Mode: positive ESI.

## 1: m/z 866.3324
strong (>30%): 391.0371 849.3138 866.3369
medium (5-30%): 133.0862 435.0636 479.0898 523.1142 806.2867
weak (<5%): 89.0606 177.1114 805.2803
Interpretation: Mass differences fit NH3 to 849.3138. Fragments with one fitting formula: 89.0606 C4H9O2+. No formula scored well. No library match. Elutes at 6.5 min.

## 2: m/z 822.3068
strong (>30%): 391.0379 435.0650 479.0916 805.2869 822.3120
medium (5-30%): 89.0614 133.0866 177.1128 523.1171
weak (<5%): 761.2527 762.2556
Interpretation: Mass differences fit NH3 to 805.2869. Fragments with one fitting formula: 89.0614 C4H9O2+. No formula scored well. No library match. Elutes at 6.5 min.

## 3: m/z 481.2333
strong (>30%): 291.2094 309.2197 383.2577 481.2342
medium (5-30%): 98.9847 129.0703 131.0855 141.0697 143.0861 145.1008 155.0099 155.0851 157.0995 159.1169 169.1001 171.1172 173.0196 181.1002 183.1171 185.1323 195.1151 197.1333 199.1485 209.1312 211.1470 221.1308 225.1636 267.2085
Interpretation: Mass differences fit H3PO4 to 383.2577. Fragments with one fitting formula: 143.0861 C11H11+, 129.0703 C10H9+. Ranked ion formulas (unconfirmed): C22H38N2NaO6S+ (score 0.14, explains 100%). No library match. Elutes at 6.5 min.

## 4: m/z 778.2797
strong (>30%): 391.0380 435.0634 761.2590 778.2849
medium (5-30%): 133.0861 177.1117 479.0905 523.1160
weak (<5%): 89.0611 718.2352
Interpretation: Mass differences fit NH3 to 761.2590. Fragments with one fitting formula: 89.0611 C4H9O2+. No formula scored well. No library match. Elutes at 6.6 min.

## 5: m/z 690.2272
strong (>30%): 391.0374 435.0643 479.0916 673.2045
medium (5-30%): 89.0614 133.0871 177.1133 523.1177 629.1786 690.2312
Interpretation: Mass differences fit NH3 to 673.2045. Fragments with one fitting formula: 89.0614 C4H9O2+. Ranked ion formulas (unconfirmed): C35H36N3O12+ (score 0.23, explains 100%); C29H40NO18+ (score 0.11, explains 100%). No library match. Elutes at 6.6 min.

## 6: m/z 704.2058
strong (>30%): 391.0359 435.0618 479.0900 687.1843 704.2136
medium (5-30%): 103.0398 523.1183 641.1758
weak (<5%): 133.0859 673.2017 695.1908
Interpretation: Mass differences fit NH3 to 687.1843. Fragments with one fitting formula: 103.0398 C4H7O3+. No formula scored well. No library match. Elutes at 6.6 min.

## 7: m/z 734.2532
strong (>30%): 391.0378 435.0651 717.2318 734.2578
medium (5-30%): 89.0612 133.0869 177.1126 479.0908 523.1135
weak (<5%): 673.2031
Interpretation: Mass differences fit NH3 to 717.2318. Fragments with one fitting formula: 89.0612 C4H9O2+. No formula scored well. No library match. Elutes at 6.6 min.

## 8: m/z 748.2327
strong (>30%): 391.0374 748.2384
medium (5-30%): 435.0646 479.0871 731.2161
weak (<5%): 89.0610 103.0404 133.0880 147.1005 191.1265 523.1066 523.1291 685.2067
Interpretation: Mass differences fit NH3 to 731.2161. Fragments with one fitting formula: 89.0610 C4H9O2+. No formula scored well. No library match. Elutes at 6.6 min.

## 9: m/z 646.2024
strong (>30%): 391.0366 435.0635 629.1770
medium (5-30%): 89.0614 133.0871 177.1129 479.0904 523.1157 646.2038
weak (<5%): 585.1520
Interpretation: Mass differences fit NH3 to 629.1770. Fragments with one fitting formula: 89.0614 C4H9O2+. Ranked ion formulas (unconfirmed): C33H32N3O11+ (score 0.14, explains 80%). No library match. Elutes at 6.6 min.

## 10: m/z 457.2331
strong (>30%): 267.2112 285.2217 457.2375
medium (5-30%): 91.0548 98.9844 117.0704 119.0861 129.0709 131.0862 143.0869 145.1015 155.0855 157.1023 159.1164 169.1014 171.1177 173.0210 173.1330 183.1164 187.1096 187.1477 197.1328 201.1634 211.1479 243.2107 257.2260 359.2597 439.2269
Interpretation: Ion formula probably C23H38O7P+. Confidence 0.51. Elutes at 6.6 min.
Assigned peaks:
  m/z 91.0548 C7H7+
  m/z 98.9844 H4O4P+
  m/z 117.0704 C9H9+
  m/z 119.0861 C9H11+
  m/z 129.0709 C10H9+
  m/z 131.0862 C10H11+
  m/z 143.0869 C11H11+
  m/z 145.1015 C11H13+
  m/z 155.0855 C12H11+
  m/z 157.1023 C12H13+
  m/z 159.1164 C12H15+
  m/z 169.1014 C13H13+
  m/z 171.1177 C13H15+
  m/z 173.0210 C3H10O6P+
  m/z 173.1330 C13H17+
  m/z 187.1477 C14H19+
  m/z 197.1328 C15H17+
  m/z 201.1634 C15H21+
  m/z 243.2107 C18H27+
  m/z 257.2260 C19H29+
  m/z 285.2217 C20H29O+
  m/z 359.2597 C23H35O3+ loss of H3PO4
  m/z 439.2269 C23H36O6P+ loss of H2O
  m/z 457.2375 C23H38O7P+ precursor

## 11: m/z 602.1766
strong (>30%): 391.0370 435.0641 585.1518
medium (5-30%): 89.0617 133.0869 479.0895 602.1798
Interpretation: Mass differences fit NH3 to 585.1518. Ranked ion formulas (unconfirmed): C31H28N3O10+ (score 0.13, explains 88%). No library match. Elutes at 6.6 min.

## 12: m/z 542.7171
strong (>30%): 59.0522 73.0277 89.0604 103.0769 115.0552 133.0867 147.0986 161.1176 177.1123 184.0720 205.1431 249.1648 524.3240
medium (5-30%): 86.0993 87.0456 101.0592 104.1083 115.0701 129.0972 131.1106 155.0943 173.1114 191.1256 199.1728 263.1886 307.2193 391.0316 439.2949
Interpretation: Fragments with one fitting formula: 115.0552 C9H7+, 104.1083 C5H14NO+, 103.0769 C5H11O2+, 89.0604 C4H9O2+, 87.0456 C4H7O2+, 73.0277 C3H5O2+. Commonly read as 104.1083 (choline), 89.0604 (polyethylene glycol unit), though other structures fit. No formula scored well. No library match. Elutes at 6.6 min.

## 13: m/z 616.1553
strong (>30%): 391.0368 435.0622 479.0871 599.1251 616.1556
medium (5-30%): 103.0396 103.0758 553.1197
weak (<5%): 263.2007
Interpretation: Fragments with one fitting formula: 103.0396 C4H7O3+. Ranked ion formulas (unconfirmed): C31H26N3O11+ (score 0.23, explains 93%). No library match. Elutes at 6.7 min.

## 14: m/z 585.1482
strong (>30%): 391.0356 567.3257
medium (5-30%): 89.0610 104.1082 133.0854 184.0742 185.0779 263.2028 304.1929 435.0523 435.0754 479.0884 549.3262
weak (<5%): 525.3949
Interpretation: Fragments with one fitting formula: 104.1082 C5H14NO+, 89.0610 C4H9O2+. No formula scored well. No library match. Elutes at 6.7 min.

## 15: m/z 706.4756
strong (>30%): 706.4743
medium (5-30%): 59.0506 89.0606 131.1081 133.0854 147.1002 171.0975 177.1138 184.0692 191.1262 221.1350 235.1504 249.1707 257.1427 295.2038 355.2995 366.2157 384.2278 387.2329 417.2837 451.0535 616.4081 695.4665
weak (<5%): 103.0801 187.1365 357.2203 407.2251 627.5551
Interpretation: Fragments with one fitting formula: 131.1081 C7H15O2+, 89.0606 C4H9O2+, 59.0506 C3H7O+. Commonly read as 89.0606 (polyethylene glycol unit), though other structures fit. No formula scored well. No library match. Elutes at 6.7 min.

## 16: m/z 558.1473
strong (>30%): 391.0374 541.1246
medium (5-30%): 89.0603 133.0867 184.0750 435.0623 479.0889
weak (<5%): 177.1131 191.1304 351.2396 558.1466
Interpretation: Mass differences fit NH3 to 541.1246. Ranked ion formulas (unconfirmed): C27H25N3NaO9+ (score 0.84, explains 85%); C29H24N3O9+ (score 0.15, explains 85%). If right, neutral C27H25N3O9, [M+Na]+. Under C27H25N3NaO9+: main product ions: 541.1246 C27H22N2NaO9+, 133.0867 C6H13O3+, 89.0603 C4H9O2+. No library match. Elutes at 6.7 min.

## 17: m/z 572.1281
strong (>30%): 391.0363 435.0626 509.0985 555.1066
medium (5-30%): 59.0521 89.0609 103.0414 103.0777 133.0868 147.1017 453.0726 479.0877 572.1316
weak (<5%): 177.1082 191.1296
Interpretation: Mass differences fit NH3 to 555.1066. Fragments with one fitting formula: 89.0609 C4H9O2+. No formula scored well. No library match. Elutes at 6.7 min.

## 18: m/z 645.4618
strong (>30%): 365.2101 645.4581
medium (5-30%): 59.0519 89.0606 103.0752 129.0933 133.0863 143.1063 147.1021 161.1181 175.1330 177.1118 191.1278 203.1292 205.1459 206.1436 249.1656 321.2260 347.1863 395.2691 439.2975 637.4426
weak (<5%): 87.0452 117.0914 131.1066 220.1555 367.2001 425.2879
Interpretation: Fragments with one fitting formula: 89.0606 C4H9O2+, 87.0452 C4H7O2+. Commonly read as 89.0606 (polyethylene glycol unit), though other structures fit. No formula scored well. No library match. Elutes at 6.7 min.

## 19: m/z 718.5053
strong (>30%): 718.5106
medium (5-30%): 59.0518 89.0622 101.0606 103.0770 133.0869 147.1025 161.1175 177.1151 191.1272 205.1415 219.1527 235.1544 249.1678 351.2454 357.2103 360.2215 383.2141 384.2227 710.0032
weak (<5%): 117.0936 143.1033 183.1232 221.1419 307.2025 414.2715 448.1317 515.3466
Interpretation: Fragments with one fitting formula: 103.0770 C5H11O2+. No formula scored well. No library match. Elutes at 6.7 min.

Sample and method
Organism or sample type: Homo sapiens
Mass spectrometer: Q-Tof Premier
Study design: Serum metabolomics of human samples analysed by LC-MS on a Q-Tof Premier.
Method: Q-Tof Premier
Material: serum
Data set: serum metabolomics
Keywords: serum, metabolomics
